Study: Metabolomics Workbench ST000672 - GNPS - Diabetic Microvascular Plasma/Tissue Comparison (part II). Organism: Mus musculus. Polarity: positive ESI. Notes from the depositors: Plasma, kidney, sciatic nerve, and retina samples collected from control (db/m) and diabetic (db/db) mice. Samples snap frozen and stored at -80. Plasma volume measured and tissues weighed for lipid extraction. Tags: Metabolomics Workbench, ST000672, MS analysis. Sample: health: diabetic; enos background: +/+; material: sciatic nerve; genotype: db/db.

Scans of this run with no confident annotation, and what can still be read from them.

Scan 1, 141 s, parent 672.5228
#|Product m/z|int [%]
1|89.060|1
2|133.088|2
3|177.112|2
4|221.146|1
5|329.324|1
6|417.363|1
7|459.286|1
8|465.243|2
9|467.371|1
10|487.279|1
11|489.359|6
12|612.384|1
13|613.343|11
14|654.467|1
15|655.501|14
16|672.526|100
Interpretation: Neutral losses: NH3 to 655.501. Small ions: 89.060 C4H9O2+.

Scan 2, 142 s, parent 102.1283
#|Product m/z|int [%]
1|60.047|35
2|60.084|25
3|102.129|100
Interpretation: Best ion formula, uncertain: C6H16N+.

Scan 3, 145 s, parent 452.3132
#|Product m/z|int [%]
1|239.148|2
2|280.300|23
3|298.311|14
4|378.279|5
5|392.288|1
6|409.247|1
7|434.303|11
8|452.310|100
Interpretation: A weak lead: LPE O-17:1, C22H46NO6P, [M+H]+.
Peaks: 452.310 C22H47NO6P+ precursor; 434.303 C22H45NO5P+ (loss of H2O); 378.279 C19H41NO4P+ (loss of C3H6O2); 298.311 C19H40NO+; 280.300 C19H38N+

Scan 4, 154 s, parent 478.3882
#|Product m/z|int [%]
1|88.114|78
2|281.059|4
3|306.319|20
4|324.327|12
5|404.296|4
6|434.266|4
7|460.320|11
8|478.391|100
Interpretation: Composition C29H52NO4+; not identified further. A better scan would help confirm this.

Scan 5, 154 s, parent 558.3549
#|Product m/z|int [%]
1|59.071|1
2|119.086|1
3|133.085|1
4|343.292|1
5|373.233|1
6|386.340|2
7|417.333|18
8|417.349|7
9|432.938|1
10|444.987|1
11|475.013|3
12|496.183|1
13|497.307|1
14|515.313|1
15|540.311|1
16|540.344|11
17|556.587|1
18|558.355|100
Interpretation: Best ion formula, uncertain: C29H53NO7P+. A better scan would help confirm this.

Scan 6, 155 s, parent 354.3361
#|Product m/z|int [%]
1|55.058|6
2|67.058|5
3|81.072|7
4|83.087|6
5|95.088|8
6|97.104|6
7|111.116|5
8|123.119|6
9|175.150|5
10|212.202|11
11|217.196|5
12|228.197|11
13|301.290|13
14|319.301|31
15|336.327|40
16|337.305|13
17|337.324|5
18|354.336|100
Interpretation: Composition C22H44NO2+; not identified further. A better scan would help confirm this.
Peaks: 354.336 C22H44NO2+ precursor; 336.327 C22H42NO+ (loss of H2O); 319.301 C22H39O+ (loss of H2O + NH3); 301.290 C22H37+ (loss of 2 H2O + NH3); 228.197 C13H26NO2+; 212.202 C13H26NO+; 111.116 C8H15+

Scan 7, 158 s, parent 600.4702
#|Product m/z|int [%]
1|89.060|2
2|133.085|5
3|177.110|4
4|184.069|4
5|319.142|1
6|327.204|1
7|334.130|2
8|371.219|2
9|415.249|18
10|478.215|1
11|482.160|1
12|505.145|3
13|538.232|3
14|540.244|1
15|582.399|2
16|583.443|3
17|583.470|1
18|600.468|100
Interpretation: Best ion formula, uncertain: C30H66NO10+. A better scan would help confirm this.

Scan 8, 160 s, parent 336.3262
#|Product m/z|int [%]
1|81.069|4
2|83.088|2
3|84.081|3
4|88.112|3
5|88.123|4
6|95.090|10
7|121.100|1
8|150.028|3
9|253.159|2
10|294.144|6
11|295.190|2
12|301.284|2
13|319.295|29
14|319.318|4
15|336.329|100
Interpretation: Small ions: 88.112 C5H14N+, 84.081 C5H10N+.
